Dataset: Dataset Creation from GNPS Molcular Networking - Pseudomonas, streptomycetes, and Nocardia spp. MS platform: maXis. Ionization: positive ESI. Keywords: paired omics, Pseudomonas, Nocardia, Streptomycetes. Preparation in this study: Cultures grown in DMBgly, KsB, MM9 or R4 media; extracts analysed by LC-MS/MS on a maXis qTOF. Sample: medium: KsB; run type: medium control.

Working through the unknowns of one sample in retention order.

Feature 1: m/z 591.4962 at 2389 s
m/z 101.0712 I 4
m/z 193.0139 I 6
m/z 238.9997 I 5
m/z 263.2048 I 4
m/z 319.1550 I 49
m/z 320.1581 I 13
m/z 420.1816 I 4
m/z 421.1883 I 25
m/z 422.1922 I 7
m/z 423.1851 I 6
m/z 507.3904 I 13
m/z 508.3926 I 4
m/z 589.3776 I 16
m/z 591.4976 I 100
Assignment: Low-mass fragments fit 101.0712 C4H9N2O+.

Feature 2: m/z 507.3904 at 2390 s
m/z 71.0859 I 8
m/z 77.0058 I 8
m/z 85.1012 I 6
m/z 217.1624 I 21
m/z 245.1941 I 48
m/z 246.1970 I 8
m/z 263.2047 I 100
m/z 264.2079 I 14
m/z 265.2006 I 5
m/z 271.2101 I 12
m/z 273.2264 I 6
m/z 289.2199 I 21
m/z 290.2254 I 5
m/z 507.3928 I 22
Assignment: Tentative formulas, best first: C28H59O3S2+ (82% of fragment height). Low-mass fragments fit 85.1012 C6H13+, 71.0859 C5H11+.

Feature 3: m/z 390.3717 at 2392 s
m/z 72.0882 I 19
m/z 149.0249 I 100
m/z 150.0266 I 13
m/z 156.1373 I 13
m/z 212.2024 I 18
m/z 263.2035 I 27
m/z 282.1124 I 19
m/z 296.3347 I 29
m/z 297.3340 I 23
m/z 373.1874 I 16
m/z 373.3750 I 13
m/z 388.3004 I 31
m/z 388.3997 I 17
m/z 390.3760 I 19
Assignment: Ion formula probably C24H49NNaO+. This ion alone may not settle the call.

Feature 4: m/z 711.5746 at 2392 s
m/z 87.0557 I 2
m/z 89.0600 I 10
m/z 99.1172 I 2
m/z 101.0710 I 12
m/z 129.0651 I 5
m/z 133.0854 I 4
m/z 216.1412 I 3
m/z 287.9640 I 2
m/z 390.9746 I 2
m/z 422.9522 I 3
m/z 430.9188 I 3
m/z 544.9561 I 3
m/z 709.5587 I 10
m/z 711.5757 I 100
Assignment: Low-mass fragments fit 101.0710 C4H9N2O+, 99.1172 C7H15+, 89.0600 C4H9O2+, 87.0557 C3H7N2O+. Possible markers: 89.0600 (polyethylene glycol unit).

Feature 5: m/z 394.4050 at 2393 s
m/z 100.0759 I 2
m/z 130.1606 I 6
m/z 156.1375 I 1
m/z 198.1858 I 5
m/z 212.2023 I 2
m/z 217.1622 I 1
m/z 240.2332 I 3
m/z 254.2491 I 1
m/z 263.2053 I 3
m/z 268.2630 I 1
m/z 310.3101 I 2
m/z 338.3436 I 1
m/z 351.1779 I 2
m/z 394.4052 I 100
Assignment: Ion C26H52NO+, likely [M+H]+ of C26H51NO; structure open. Likely class: Fatty Acyls.
Ranked candidates for C26H51NO [M+H]+: 44% N-octyloctadec-9-enamide, CCCCCCCCC=CCCCCCCCC(=O)NCCCCCCCC; 7% N-butyldocos-13-enamide, CCCCCCCCC=CCCCCCCCCCCCC(=O)NCCCC; 4% N,N-dibutyloctadec-9-enamide, CCCCCCCCC=CCCCCCCCC(=O)N(CCCC)CCCC; 45% other
Fragment ions: 100.0759 C5H10NO+; 198.1858 C12H24NO+; 212.2023 C13H26NO+; 240.2332 C15H30NO+; 254.2491 C16H32NO+; 268.2630 C17H34NO+; 310.3101 C20H40NO+ (C6H12 lost); 338.3436 C22H44NO+ (C4H8 lost); 394.4052 C26H52NO+ (precursor)

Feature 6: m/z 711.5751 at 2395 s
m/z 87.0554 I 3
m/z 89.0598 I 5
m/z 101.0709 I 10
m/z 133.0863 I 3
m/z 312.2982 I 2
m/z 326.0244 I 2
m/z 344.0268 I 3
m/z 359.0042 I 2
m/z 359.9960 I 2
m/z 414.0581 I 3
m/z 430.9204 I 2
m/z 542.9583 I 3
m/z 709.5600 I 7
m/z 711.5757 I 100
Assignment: Low-mass fragments fit 133.0863 C6H13O3+, 101.0709 C4H9N2O+, 89.0598 C4H9O2+, 87.0554 C3H7N2O+. Possible markers: 133.0863 (polyethylene glycol unit), 89.0598 (polyethylene glycol unit).

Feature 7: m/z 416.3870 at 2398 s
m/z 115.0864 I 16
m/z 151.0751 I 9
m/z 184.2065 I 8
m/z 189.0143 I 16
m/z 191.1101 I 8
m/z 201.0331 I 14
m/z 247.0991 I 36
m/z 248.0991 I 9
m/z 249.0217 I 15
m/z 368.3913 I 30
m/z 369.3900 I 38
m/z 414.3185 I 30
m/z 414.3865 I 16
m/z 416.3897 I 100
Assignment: Low-mass fragments fit 115.0864 C5H11N2O+.

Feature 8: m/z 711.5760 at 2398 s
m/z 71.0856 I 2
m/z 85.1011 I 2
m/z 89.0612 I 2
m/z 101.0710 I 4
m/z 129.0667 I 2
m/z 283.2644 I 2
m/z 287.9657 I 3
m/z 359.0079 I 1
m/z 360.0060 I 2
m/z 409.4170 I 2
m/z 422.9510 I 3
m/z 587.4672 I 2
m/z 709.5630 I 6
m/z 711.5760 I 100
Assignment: Low-mass fragments fit 101.0710 C4H9N2O+, 85.1011 C6H13+, 71.0856 C5H11+.

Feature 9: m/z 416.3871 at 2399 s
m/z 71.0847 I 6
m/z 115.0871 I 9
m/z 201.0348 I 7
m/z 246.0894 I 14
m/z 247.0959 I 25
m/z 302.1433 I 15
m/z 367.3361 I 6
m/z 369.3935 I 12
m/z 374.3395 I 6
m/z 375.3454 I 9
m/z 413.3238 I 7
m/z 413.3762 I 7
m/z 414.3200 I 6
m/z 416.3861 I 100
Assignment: Ion formula probably C26H51NNaO+. This ion alone may not settle the call.

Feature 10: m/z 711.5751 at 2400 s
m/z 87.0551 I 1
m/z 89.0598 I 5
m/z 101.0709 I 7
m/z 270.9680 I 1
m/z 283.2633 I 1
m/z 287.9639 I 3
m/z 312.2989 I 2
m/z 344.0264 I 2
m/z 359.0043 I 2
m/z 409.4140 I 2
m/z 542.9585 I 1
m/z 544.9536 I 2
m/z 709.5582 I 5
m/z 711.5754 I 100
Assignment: Low-mass fragments fit 101.0709 C4H9N2O+, 89.0598 C4H9O2+, 87.0551 C3H7N2O+. Possible markers: 89.0598 (polyethylene glycol unit).
